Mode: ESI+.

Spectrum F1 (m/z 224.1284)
strong (>30%): 224.128 [C12H18NO3+ precursor]
medium (5-30%): 84.081 [C5H10N+] 96.044 [C5H6NO+] 113.964 125.024 [C6H5O3+ (loss of C6H13N)] 130.087 [C6H12NO2+ (loss of C6H6O)] 155.975 177.957 200.973 218.984
weak (<5%): 70.065 [C4H8N+] 72.081 [C4H10N+] 73.029 [C3H5O2+] 83.049 [C5H7O+] 85.029 [C4H5O2+] 89.107 93.070 [C7H9+] 95.049 [C6H7O+] 101.060 [C5H9O2+] 107.073 [C7H9N+•] 108.081 [C7H10N+] 113.023 [C5H5O3+] 123.056 124.040 [C6H6NO2+] 134.097 [C9H12N+ (loss of C3H6O3)] 137.965 141.959 145.050 156.983 164.071 [C9H10NO2+ (loss of C3H8O)] 165.055 [C9H9O3+ (loss of C3H9N)] 178.087 [C10H12NO2+ (loss of C2H6O)] 180.103 [C10H14NO2+ (loss of C2H4O)] 201.973 206.082 206.117 [C12H16NO2+ (loss of H2O)]
Assignment: Tentative composition C12H18NO3+. tR 0.3 min.

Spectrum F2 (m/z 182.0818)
strong (>30%): 113.964 123.044 [C7H7O2+ (loss of C2H5NO)] 136.076 [C8H10NO+ tyrosine immonium] 165.055 [C9H9O3+ (loss of NH3)] 182.082 [C9H12NO3+ precursor]
medium (5-30%): 91.054 [C7H7+ benzyl/tropylium] 96.044 [C5H6NO+ (loss of C4H6O2)] 119.049 [C8H7O+ (loss of CH5NO2)] 131.975 137.046 137.079 141.959 147.044 [C9H7O2+ (loss of H2O + NH3)] 159.969
weak (<5%): 166.058
Assignment: Likely Tyrosine, NC(Cc1ccc(O)cc1)C(=O)O (C9H11NO3, [M+H]+). Likely class: Carboxylic acids and derivatives. tR 0.3 min.
Possible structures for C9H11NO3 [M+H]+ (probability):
  79% Tyrosine, NC(Cc1ccc(O)cc1)C(=O)O
  21% not listed

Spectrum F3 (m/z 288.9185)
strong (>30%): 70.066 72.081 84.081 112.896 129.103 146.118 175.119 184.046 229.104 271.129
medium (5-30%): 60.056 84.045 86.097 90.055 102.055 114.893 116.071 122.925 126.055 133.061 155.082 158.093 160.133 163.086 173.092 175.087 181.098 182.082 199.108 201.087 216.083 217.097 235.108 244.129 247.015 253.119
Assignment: Likely inorganic or metal-containing ion. This scan alone may not settle the call. tR 0.2 min.

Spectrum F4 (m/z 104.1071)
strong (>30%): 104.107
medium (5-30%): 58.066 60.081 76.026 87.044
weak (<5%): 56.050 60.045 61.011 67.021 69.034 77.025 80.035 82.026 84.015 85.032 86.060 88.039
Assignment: Composition C5H14NO+; not identified further. This scan alone may not settle the call. tR 0.2 min.

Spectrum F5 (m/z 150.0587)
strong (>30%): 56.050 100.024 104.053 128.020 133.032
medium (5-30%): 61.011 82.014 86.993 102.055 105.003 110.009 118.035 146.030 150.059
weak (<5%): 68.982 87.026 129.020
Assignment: Composition C5H12NO2S+; not identified further. Some main peaks are unassigned, so the spectrum may be mixed. tR 0.3 min.

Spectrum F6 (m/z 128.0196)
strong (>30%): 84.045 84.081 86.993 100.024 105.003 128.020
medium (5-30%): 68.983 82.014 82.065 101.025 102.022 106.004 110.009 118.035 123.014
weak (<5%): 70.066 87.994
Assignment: Probably not a sample metabolite as such: magnesium adduct ion, MgC3H6NO3+. tR 0.3 min.

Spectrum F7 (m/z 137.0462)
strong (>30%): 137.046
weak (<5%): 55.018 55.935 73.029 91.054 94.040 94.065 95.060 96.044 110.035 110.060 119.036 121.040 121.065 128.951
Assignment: Composition C5H5N4O+; not identified further. tR 0.3 min.

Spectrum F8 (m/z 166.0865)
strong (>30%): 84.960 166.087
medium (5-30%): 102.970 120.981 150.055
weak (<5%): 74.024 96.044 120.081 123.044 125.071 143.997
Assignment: Composition C9H12NO2+; not identified further. tR 0.3 min.

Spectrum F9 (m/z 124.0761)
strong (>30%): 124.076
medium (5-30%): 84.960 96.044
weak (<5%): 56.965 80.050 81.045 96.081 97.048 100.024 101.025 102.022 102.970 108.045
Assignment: Composition C7H10NO+; not identified further. May be an in-source fragment. tR 0.3 min.

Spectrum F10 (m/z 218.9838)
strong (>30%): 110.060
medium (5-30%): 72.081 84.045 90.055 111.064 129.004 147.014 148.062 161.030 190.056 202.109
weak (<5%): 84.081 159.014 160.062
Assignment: No confident formula. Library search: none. tR 0.2 min.

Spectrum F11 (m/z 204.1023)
strong (>30%): 138.055 [C7H8NO2+ (loss of C5H6)] 204.102 [C12H14NO2+ precursor]
medium (5-30%): 60.045 [C2H6NO+] 70.065 [C4H8N+] 72.081 [C4H10N+] 83.049 [C5H7O+] 84.045 [C4H6NO+] 84.081 [C5H10N+] 85.029 [C4H5O2+] 90.977 96.045 [C5H6NO+] 99.044 [C5H7O2+] 100.076 [C5H10NO+] 102.055 [C4H8NO2+] 107.073 [C7H9N+•] 110.072 111.044 [C6H7O2+ (loss of C6H7N)] 116.071 [C5H10NO2+ (loss of C7H4)] 118.086 126.055 [C6H8NO2+ (loss of C6H6)] 128.071 [C6H10NO2+ (loss of C6H4)] 128.951 129.103 129.139 130.050 130.087 142.050 142.087 144.066 145.050 158.081 159.113 160.043 168.066 186.077
weak (<5%): 188.092
Assignment: Tentative composition C12H14NO2+. tR 0.3 min.

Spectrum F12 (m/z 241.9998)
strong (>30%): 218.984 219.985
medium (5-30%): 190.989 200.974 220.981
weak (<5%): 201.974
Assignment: Likely inorganic or metal-containing ion. tR 0.2 min.

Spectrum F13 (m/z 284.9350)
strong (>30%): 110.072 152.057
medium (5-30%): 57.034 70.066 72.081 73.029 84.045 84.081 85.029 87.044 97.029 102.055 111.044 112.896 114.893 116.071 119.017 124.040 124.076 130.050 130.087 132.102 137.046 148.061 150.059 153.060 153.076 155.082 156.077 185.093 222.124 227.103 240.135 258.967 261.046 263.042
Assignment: By mass alone: 84.081 C5H10N+, 84.045 C4H6NO+, 73.029 C3H5O2+, 72.081 C4H10N+, 70.066 C4H8N+, 57.034 C3H5O+. No confident formula. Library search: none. tR 0.3 min.

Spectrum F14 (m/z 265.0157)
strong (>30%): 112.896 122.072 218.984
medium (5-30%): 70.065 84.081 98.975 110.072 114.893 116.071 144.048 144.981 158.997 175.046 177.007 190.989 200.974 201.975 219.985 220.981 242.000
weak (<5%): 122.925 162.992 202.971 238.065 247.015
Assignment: Likely inorganic or metal-containing ion. This scan alone may not settle the call. tR 0.2 min.

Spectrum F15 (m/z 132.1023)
strong (>30%): 86.097 [C5H12N+ (loss of CH2O2)] 132.102 [C6H14NO2+ precursor]
medium (5-30%): 58.066 [C3H8N+ (loss of C3H6O2)] 59.073 61.011 70.065 [C4H8N+ (loss of C2H6O2)] 72.081 [C4H10N+ (loss of C2H4O2)] 74.024 [C2H4NO2+ (loss of C4H10)] 87.026 88.039 [C3H6NO2+ (loss of C3H8)] 114.092 [C6H12NO+ (loss of H2O)] 116.071 [C5H10NO2+ (loss of CH4)]
weak (<5%): 69.070 [C5H9+ (loss of CH5NO2)] 72.045 [C3H6NO+ (loss of C3H8O)] 72.937 87.100 90.903 98.060 [C5H8NO+ (loss of CH6O)] 113.964 115.087 115.095
Assignment: Ion C6H14NO2+, likely [M+H]+ of C6H13NO2; structure open. tR 0.3 min.

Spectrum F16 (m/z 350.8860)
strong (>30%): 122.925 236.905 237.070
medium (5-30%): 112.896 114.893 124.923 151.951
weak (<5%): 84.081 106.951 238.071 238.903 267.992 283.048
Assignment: Likely inorganic or metal-containing ion. tR 0.2 min.

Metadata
Sample origin: Homo sapiens
Acquired on: Q Exactive
Preparation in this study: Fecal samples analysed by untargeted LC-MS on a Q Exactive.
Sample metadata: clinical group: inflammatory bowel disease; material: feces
Study: IBD Stool Samples Metabolomics
Repository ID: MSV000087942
